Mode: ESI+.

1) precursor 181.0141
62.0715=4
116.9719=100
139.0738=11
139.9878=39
Likely inorganic or metal-containing ion. This scan alone may not settle the call. Retention time: 10.1 min.

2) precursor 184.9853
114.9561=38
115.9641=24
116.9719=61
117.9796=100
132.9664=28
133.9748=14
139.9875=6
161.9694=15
Likely inorganic or metal-containing ion. Retention time: 10.1 min.

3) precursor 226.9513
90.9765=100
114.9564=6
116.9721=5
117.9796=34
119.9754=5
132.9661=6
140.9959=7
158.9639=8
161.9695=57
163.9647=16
Likely inorganic or metal-containing ion. Retention time: 10.2 min.

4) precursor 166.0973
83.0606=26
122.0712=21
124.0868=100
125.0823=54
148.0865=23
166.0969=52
Likely formula C8H11N3O ([M+H]+, ion C8H12N3O+). Retention time: 10.3 min.
Candidates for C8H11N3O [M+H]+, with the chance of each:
N-(2,5-dimethylpyrimidin-4-yl)acetamide, CC(=O)Nc1nc(C)ncc1C (in silico) 9%
CC(=O)Nc1cnc(C)nc1C (in silico) 4%
CC(=O)Nc1nc(C)cnc1C (in silico) 4%
none of these 83%
Peak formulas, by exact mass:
m/z 83.0606 C4H7N2+ (loss of C4H5NO)
m/z 122.0712 C6H8N3+ (loss of C2H4O)
m/z 124.0868 C6H10N3+ (loss of C2H2O)
m/z 148.0865 C8H10N3+ (loss of H2O)
m/z 166.0969 precursor

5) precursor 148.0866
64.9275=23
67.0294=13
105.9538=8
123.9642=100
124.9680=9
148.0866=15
Tentative composition C8H10N3+. Much of the strong signal is not assigned to this ion. Retention time: 10.6 min.

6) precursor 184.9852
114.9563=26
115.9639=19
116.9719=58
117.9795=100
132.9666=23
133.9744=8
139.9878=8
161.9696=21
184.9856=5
Likely inorganic or metal-containing ion. Retention time: 10.6 min.

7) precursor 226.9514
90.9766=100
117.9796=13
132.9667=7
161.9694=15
Likely inorganic or metal-containing ion. Retention time: 10.7 min.

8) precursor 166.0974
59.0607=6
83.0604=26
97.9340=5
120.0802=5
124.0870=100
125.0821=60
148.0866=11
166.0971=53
Likely formula C8H11N3O ([M+H]+, ion C8H12N3O+). Retention time: 10.8 min.
Candidates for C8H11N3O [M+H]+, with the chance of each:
N-(2,5-dimethylpyrimidin-4-yl)acetamide, CC(=O)Nc1nc(C)ncc1C (in silico) 9%
CC(=O)Nc1cnc(C)nc1C (in silico) 4%
CC(=O)Nc1nc(C)cnc1C (in silico) 4%
none of these 83%
Peak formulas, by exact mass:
m/z 59.0607 C2H7N2+
m/z 83.0604 C4H7N2+ (loss of C4H5NO)
m/z 124.0870 C6H10N3+ (loss of C2H2O)
m/z 148.0866 C8H10N3+ (loss of H2O)
m/z 166.0971 precursor

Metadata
Sample origin: Homo sapiens
MS platform: Q Exactive
Preparation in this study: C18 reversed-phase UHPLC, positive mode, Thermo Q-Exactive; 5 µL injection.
Study design: Human samples (likely saliva cortisol series) collected at several times of day and profiled by untargeted LC-MS as part of a SEED project. The design supports comparing collection time points within the same subject.
Time: 19:00
Method: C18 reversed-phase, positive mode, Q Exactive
Study: SEED - - part 1 Jan 2018
